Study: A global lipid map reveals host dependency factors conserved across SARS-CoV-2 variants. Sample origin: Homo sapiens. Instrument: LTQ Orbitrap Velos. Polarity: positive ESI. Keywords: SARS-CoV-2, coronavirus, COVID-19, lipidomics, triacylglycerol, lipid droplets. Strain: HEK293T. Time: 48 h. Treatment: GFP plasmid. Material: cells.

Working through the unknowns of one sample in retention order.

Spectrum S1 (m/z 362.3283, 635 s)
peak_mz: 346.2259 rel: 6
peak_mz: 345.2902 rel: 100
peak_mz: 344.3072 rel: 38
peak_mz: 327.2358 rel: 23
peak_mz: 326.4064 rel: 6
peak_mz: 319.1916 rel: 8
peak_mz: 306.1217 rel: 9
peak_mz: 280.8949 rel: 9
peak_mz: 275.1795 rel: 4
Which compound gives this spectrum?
Tentative composition C20H44NO4+.

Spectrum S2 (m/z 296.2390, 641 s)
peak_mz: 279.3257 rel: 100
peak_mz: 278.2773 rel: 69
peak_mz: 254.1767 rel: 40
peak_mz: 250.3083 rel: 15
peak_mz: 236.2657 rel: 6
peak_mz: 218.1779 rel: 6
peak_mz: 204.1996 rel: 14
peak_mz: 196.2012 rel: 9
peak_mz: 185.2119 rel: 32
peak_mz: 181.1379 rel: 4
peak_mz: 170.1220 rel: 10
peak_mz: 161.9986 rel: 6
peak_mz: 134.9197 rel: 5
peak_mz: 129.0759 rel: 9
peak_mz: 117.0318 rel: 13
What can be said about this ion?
Tentative composition C21H30N+. A better scan would help confirm this. Some main peaks are unassigned, so the spectrum may be mixed.

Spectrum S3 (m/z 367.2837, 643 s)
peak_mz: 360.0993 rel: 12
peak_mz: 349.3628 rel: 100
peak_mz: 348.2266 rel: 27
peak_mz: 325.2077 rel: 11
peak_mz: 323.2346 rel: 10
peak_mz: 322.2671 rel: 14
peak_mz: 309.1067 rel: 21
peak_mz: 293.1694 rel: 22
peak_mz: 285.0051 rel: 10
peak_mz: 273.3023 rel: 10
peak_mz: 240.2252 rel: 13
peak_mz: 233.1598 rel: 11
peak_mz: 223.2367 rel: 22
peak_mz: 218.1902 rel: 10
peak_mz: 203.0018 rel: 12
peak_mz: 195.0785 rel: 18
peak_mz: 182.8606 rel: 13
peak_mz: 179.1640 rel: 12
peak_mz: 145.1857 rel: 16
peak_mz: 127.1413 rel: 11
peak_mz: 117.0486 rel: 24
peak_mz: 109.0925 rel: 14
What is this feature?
Tentative composition C20H40NaO4+. This ion alone may not settle the call. Some main peaks are unassigned, so the spectrum may be mixed.

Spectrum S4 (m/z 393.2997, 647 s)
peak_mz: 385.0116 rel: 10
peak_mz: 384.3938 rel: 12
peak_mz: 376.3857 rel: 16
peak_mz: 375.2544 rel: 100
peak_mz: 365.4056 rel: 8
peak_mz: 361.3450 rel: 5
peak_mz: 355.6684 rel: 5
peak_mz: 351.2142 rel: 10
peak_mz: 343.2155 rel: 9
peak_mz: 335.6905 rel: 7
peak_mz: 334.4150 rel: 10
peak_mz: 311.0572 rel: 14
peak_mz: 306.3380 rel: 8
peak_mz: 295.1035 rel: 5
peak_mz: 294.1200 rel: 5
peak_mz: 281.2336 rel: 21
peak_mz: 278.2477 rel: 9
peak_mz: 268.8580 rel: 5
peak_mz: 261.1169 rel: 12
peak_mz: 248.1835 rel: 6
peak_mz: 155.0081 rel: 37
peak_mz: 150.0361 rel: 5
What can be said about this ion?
Tentative composition C22H42NaO4+. This ion alone may not settle the call. Some main peaks are unassigned, so the spectrum may be mixed.

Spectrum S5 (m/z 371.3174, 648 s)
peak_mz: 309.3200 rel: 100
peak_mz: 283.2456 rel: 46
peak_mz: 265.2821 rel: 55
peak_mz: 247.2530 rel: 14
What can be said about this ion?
Tentative composition C22H43O4+. A better scan would help confirm this. Some main peaks are unassigned, so the spectrum may be mixed.

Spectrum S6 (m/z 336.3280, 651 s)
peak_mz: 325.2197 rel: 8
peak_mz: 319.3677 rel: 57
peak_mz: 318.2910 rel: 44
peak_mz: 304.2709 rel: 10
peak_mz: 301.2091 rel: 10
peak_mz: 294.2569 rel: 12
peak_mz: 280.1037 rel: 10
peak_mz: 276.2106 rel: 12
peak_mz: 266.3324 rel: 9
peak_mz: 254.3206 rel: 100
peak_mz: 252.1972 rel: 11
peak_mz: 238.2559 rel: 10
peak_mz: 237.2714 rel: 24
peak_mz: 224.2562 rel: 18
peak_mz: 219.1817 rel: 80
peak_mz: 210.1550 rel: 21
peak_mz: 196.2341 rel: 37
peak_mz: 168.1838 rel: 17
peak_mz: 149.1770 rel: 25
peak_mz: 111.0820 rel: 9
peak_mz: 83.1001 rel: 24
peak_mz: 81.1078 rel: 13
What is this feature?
Tentative composition C22H42NO+. A better scan would help confirm this. Some main peaks are unassigned, so the spectrum may be mixed.

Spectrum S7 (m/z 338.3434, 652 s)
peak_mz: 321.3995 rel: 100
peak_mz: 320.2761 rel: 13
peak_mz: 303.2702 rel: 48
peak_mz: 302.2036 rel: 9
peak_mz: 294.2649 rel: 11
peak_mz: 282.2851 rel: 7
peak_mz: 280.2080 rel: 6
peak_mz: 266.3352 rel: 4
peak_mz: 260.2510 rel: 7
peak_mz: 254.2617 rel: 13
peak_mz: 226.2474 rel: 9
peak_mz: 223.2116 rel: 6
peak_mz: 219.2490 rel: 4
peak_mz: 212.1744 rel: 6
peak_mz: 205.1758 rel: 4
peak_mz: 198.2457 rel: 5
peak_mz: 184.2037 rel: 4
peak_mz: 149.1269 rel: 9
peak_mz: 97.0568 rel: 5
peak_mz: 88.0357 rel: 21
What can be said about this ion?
Tentative composition C22H44NO+. A better scan would help confirm this. Some main peaks are unassigned, so the spectrum may be mixed.

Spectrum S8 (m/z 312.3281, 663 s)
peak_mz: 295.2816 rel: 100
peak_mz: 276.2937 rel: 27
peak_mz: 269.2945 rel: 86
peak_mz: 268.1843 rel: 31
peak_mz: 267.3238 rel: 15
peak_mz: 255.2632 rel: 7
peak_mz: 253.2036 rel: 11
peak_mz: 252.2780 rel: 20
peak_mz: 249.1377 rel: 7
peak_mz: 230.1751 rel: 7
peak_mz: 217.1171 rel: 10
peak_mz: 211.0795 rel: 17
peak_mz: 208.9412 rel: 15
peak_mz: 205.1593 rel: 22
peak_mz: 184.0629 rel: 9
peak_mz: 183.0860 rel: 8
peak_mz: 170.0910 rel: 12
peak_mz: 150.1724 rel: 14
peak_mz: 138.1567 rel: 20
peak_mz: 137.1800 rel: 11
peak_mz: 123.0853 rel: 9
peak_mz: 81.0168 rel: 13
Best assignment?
Tentative composition C20H42NO+. A better scan would help confirm this. Some main peaks are unassigned, so the spectrum may be mixed.

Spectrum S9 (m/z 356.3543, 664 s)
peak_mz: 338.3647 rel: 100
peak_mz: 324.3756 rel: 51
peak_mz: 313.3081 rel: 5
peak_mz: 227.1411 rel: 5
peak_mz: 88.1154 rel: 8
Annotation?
Tentative composition C22H46NO2+. Some main peaks are unassigned, so the spectrum may be mixed.

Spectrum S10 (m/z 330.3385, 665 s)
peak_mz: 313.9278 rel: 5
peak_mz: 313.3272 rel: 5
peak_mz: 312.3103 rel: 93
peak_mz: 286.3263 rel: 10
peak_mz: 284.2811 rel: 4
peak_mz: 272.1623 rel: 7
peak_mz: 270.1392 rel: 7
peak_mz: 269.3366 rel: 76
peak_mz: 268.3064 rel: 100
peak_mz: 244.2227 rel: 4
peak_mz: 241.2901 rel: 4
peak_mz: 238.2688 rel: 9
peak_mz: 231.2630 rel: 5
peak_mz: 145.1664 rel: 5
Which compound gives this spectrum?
Tentative composition C20H44NO2+. A better scan would help confirm this. Some main peaks are unassigned, so the spectrum may be mixed.

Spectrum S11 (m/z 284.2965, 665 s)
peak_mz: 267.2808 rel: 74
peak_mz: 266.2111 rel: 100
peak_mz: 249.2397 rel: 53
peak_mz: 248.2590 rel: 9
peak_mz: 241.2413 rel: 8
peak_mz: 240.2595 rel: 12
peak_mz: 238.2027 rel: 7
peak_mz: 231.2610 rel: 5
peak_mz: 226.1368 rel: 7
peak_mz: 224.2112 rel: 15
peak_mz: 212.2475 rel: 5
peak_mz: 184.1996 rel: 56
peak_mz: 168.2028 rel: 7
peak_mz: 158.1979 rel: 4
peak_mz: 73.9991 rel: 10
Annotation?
Tentative composition C18H38NO+. Some main peaks are unassigned, so the spectrum may be mixed.

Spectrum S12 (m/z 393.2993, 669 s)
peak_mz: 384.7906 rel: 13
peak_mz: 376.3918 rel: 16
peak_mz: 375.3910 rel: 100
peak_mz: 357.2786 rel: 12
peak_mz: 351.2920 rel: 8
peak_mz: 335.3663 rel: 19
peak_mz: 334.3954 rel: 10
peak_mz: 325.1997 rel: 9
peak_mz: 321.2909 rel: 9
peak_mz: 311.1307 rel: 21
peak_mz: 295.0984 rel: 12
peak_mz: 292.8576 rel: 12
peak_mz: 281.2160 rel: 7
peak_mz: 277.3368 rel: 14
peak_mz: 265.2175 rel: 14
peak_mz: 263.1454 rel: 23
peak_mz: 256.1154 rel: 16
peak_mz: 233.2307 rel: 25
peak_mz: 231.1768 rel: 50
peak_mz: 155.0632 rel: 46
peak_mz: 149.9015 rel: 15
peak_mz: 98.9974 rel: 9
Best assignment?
Tentative composition C22H42NaO4+. This ion alone may not settle the call. Some main peaks are unassigned, so the spectrum may be mixed.

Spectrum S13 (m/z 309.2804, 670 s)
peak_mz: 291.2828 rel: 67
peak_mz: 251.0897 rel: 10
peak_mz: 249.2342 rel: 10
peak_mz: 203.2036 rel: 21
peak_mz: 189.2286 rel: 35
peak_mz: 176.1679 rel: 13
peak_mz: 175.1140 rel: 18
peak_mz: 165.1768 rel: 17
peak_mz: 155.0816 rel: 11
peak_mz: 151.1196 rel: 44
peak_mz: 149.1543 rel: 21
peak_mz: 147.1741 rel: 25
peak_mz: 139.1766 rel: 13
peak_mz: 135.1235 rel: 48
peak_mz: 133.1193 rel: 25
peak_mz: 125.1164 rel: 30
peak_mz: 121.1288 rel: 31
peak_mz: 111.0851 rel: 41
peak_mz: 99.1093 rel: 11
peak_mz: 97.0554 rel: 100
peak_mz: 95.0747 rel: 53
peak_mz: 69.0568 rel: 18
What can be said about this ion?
Tentative composition C20H37O2+. Some main peaks are unassigned, so the spectrum may be mixed.

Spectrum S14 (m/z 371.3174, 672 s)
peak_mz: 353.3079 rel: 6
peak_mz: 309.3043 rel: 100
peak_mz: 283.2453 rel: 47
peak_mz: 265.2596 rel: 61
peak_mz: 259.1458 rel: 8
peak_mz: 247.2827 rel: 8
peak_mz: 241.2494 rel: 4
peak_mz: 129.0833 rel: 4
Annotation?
Ion formula C22H43O4+; adduct and structure open. A better scan would help confirm this. Some main peaks are unassigned, so the spectrum may be mixed.

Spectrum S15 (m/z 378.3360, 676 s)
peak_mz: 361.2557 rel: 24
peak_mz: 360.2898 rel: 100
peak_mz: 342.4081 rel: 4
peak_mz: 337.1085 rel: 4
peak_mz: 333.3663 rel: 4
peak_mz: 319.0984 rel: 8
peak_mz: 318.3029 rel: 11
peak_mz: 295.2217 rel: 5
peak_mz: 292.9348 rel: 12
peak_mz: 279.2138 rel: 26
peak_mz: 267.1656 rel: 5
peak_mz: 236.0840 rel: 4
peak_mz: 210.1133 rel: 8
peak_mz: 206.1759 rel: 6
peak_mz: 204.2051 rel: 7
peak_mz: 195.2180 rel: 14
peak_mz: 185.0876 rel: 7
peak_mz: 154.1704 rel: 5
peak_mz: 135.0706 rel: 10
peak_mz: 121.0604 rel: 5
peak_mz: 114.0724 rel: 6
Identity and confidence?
Ion formula C22H45NNaO2+; adduct and structure open. This ion alone may not settle the call. Some main peaks are unassigned, so the spectrum may be mixed.

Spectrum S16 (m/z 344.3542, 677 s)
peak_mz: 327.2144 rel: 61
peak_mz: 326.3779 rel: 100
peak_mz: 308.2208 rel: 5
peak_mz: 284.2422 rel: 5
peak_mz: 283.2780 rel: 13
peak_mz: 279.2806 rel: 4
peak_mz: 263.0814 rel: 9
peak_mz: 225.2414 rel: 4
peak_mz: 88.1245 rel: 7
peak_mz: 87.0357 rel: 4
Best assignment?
Ion formula C21H46NO2+; adduct and structure open. A better scan would help confirm this. Some main peaks are unassigned, so the spectrum may be mixed.

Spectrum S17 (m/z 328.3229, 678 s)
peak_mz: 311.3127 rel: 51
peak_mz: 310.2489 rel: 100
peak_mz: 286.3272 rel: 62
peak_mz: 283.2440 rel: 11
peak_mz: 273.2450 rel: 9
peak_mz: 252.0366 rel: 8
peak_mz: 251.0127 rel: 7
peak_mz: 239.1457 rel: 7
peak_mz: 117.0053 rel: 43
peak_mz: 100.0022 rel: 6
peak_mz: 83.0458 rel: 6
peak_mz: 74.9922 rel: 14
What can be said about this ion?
Tentative composition C20H42NO2+. Some main peaks are unassigned, so the spectrum may be mixed.

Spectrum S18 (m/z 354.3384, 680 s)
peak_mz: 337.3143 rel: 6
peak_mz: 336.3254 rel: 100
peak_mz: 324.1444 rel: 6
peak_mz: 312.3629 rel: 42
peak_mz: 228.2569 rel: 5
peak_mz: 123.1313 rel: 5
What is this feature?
Tentative composition C22H44NO2+. A better scan would help confirm this.

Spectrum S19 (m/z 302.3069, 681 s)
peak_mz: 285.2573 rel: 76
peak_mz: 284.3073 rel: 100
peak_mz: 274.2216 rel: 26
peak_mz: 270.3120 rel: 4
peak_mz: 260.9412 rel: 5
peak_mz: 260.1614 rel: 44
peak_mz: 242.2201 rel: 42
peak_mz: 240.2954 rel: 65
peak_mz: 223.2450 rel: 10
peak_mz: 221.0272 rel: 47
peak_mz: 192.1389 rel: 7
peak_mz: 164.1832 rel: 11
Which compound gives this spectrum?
Ion formula C18H40NO2+; adduct and structure open. Some main peaks are unassigned, so the spectrum may be mixed.

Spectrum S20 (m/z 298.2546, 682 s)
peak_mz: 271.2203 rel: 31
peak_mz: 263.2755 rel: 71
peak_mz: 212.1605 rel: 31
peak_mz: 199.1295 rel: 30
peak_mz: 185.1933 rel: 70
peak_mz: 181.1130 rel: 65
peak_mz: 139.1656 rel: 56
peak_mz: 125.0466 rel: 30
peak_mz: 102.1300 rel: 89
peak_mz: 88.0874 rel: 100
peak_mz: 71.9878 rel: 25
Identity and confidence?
Tentative composition C21H32N+. A better scan would help confirm this. Some main peaks are unassigned, so the spectrum may be mixed.

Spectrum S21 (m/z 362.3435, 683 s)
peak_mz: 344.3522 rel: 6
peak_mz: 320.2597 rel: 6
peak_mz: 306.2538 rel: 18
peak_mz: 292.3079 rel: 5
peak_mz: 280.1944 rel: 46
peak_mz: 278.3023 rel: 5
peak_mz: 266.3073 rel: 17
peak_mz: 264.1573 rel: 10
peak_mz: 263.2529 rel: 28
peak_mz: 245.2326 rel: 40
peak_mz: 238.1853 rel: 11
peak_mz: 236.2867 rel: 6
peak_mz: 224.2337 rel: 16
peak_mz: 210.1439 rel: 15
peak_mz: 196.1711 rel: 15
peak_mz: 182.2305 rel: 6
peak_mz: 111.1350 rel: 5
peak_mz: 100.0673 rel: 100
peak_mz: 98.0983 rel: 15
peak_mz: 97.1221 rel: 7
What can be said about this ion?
Tentative composition C24H44NO+. Some main peaks are unassigned, so the spectrum may be mixed.

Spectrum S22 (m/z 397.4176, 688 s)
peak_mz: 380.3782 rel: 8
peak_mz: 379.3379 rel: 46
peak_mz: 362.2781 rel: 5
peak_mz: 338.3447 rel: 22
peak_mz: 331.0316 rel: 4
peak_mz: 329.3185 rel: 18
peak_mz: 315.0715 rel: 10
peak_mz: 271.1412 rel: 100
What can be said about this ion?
Ion formula C25H53N2O+; adduct and structure open. A better scan would help confirm this. Some main peaks are unassigned, so the spectrum may be mixed.
